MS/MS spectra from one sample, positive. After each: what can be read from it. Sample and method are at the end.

MsmsSpectrum(spectrum=1, pepmass=148.0617, mass=[84.0460,84.0809,84.9565,91.0573,94.0757,102.0590,103.0575,108.9148,121.0662], height=[1000,99,55,78,58,128,422,55,113], annotation=["C4H6NO+","","","","","","","",""])
Interpretation: C5H10NO4+; most likely C5H9NO4 as [M+H]+. No structure assigned. This scan alone may not settle the call. Estimated probability 0.86. Retention 0.8 min.
Possible structures for C5H9NO4 [M+H]+ (probability): glutamic acid, NC(CCC(=O)O)C(=O)O (0.35); 4-Hydroxyglutamate semialdehyde, NC(CC(O)C=O)C(=O)O (0.08); 2-amino-3-hydroxy-4-oxopentanoic acid, CC(=O)C(O)C(N)C(=O)O (in silico) (0.03); none of these (0.54)

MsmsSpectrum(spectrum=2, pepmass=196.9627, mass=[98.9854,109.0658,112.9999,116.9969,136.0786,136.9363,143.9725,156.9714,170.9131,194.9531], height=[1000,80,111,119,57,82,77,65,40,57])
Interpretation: Reads as inorganic or metal-containing ion. Estimated probability 0.80. Retention 0.8 min.

MsmsSpectrum(spectrum=3, pepmass=148.0618, mass=[77.0399,79.0556,84.0455,84.0813,90.9082,91.0548,102.0577,103.0556,112.0797,121.0658,123.9643,130.0494,131.1696], height=[131,103,1000,129,52,87,94,197,178,75,68,84,37], annotation=["","","C4H6NO+","","","","C4H8NO2+","","","","","C5H8NO3+",""])
Interpretation: C5H10NO4+; most likely C5H9NO4 as [M+H]+. No structure assigned. This scan alone may not settle the call. Estimated probability 0.84. Retention 0.8 min.
Possible structures for C5H9NO4 [M+H]+ (probability): glutamic acid, NC(CCC(=O)O)C(=O)O (0.32); 4-Hydroxyglutamate semialdehyde, NC(CC(O)C=O)C(=O)O (0.05); none of these (0.63)

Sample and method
Source: Mus musculus
Instrument: maXis
Preparation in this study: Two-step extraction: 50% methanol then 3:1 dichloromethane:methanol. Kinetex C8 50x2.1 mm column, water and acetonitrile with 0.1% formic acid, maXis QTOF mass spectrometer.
Material: heart tissue
Health: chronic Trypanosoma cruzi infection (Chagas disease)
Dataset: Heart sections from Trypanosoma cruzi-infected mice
